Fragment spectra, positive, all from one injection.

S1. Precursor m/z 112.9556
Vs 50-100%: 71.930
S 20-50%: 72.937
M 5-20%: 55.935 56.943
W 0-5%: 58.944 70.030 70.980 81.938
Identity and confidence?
Reads as inorganic or metal-containing ion. (p = 0.80).

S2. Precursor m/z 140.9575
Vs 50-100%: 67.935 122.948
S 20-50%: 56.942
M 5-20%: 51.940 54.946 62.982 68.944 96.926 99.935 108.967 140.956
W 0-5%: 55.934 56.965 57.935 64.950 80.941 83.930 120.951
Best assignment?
Reads as inorganic or metal-containing ion. (p = 0.80).

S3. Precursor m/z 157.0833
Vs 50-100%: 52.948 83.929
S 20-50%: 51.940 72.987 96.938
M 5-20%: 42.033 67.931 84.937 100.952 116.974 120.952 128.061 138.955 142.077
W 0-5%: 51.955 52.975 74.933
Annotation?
Reads as inorganic or metal-containing ion. (p = 0.80).

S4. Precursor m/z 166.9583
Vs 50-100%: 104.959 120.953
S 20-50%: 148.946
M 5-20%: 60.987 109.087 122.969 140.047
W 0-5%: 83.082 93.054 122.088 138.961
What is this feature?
Reads as inorganic or metal-containing ion. (p = 0.80).

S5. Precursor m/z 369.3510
Vs 50-100%: 95.084 [C7H11+] 147.117 [C11H15+] 159.116 [C12H15+] 369.349 [precursor]
S 20-50%: 71.085 [C5H11+] 81.070 [C6H9+] 133.101 [C10H13+] 135.116 [C10H15+] 149.128 229.193 [C17H25+]
M 5-20%: 97.101 [C7H13+] 111.115 151.143 161.130 217.193 [C16H25+] 235.236 249.252 367.814
Annotation?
Ion formula probably C27H45+. (p = 0.85).
Chance of each structure: Cholesterol, CC(C)CCCC(C)C1CCC2C3CC=C4CC(O)CCC4(C)C3CCC12C as [M+H-H2O]+ (0.05); CC(C)C(C)CCCC1CCC2C3CC=C4CC(O)CCC4(C)C3CCC12C as [M+H-H2O]+ (0.04); C=C(CCC(C)C1CCC2C3CC=C4CCCCC4C3CCC12C)C(C)C as [M+H]+ (in silico) (0.04); something else (0.87)

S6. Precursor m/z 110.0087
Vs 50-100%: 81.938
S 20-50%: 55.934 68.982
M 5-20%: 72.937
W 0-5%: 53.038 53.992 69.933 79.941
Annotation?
Reads as inorganic or metal-containing ion. (p = 0.80).

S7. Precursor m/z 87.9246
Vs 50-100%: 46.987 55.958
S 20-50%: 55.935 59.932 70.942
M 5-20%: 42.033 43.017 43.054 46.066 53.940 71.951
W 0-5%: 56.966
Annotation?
Reads as inorganic or metal-containing ion. (p = 0.80).

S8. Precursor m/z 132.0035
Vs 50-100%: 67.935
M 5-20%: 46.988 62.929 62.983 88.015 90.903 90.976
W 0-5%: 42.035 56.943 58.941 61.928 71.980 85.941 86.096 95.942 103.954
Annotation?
Reads as inorganic or metal-containing ion. (p = 0.80).

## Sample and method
Species: Homo sapiens
Acquired on: 6545 Q-TOF LC/MS
Study: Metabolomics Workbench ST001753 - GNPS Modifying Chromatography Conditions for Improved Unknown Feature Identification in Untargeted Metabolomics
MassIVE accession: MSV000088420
